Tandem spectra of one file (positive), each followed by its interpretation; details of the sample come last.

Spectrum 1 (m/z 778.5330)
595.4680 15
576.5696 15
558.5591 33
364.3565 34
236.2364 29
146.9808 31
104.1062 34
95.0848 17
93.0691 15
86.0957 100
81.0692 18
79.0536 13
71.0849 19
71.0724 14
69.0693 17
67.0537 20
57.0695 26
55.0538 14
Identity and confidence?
Assigned ions: 236.2364 C16H30N+, 146.9808 C2H5NaO4P+, 104.1062 C5H14NO+, 86.0957 C5H12N+. Probably PC 34:3, C42H78NO8P, as [M+Na]+. (p = 0.86). tR 17.3 min.

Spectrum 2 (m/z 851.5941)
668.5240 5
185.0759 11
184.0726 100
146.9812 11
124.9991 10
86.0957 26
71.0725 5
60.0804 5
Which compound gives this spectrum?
Ion formula probably C46H86NNaO9P+. What was isolated is the M+1 isotope of that ion. (p = 0.61). tR 16.0 min.

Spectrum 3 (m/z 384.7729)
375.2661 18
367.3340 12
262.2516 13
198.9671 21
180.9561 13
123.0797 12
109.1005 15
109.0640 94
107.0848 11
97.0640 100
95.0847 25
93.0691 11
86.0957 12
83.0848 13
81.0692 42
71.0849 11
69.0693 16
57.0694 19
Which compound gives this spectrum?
Low-mass fragments fit 109.0640 C7H9O+, 97.0640 C6H9O+, 95.0847 C7H11+, 81.0692 C6H9+, 57.0694 C4H9+. Formula: undetermined. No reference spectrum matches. tR 17.6 min.

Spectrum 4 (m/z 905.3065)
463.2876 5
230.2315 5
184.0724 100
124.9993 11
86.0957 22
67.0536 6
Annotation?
Low-mass fragments fit 86.0957 C5H12N+, 67.0536 C5H7+. Formula: undetermined. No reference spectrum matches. tR 16.9 min.

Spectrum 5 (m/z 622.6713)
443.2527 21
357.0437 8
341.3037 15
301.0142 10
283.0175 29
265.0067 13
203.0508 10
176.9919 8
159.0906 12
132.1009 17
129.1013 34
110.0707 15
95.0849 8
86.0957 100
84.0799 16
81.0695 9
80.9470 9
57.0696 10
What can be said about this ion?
Low-mass fragments fit 132.1009 C6H14NO2+, 129.1013 C6H13N2O+, 110.0707 C5H8N3+, 86.0957 C5H12N+, 84.0799 C5H10N+. Formula: undetermined. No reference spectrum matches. tR 17.7 min.

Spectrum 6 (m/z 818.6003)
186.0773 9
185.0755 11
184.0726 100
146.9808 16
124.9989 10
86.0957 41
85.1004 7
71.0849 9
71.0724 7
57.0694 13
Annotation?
Main product ions: 184.0726 C5H15NO4P+, 86.0957 C5H12N+, 57.0694 C4H9+. Ion C48H85NO7P+, likely [M+H]+ of C48H84NO7P; structure open. Likely class: Glycerophospholipids. (p = 0.86). tR 16.9 min.

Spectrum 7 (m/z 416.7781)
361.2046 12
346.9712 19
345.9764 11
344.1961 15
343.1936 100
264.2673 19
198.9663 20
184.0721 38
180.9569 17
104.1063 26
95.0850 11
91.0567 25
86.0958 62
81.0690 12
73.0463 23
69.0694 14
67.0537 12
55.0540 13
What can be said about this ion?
Low-mass fragments fit 104.1063 C5H14NO+, 86.0958 C5H12N+, 69.0694 C5H9+, 67.0537 C5H7+, 55.0540 C4H7+. Formula: undetermined. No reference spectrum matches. tR 17.0 min.

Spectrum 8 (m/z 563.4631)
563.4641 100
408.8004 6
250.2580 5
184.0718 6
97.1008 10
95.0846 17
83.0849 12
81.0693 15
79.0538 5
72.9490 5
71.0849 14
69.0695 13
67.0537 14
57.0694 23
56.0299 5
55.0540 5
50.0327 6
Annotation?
Low-mass fragments fit 95.0846 C7H11+, 81.0693 C6H9+, 71.0849 C5H11+, 67.0537 C5H7+, 57.0694 C4H9+. Tentative formulas, best first: C33H64NaO5+ 0.25. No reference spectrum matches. tR 16.5 min.

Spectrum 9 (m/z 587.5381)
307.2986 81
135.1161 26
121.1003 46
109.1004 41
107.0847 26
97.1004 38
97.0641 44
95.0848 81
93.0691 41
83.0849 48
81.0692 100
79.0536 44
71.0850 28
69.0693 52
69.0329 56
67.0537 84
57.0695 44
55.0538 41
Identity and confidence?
Main product ions: 95.0848 C7H11+, 81.0692 C6H9+, 69.0329 C4H5O+, 67.0537 C5H7+. Ion C39H71O3+, likely [M+H]+ of C39H70O3; structure open. (p = 0.75). tR 17.5 min.
Candidates for C39H70O3 [M+H]+, with the chance of each: 2-[(Z)-octadec-9-enoyl]-4-oxohenicos-12-enal, CCCCCCCCC=CCCCCCCCC(=O)CC(C=O)C(=O)CCCCCCCC=CCCCCCCCC (0.07) | CCCCCC=CCC=CCCCCCCCC(=O)OCCCC(=O)CCCCCCCC=CCCCCCCCC (in silico) (0.06) | CCCCCC=CCC=CCCCCCCCCC(O)CCOC(=O)CCCCCCCC=CCC=CCCCCC (0.04) | something else (0.83)

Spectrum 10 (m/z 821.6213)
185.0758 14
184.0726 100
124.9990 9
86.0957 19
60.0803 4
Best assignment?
Ion formula probably C48H87NO7P+. What was isolated is the M+1 isotope of that ion. (p = 0.57). tR 16.7 min.

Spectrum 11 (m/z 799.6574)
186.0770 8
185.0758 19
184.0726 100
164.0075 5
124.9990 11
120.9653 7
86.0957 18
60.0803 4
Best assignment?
A weak lead: SM 41:3;O2, C46H89N2O6P, [M+H]+. What was isolated is the M+2 isotope of that ion. (p = 0.56). tR 16.7 min.

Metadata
Source: Homo sapiens
Mass spectrometer: Orbitrap Fusion Lumos
Study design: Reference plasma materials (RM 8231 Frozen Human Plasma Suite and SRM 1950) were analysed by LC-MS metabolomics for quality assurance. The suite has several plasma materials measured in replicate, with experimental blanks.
Extract: cold ethanol protein precipitation
Material: plasma (NIST RM 8231 suite)
Group: suite 3 material C
Method: C18 HSS T3, positive mode
Title: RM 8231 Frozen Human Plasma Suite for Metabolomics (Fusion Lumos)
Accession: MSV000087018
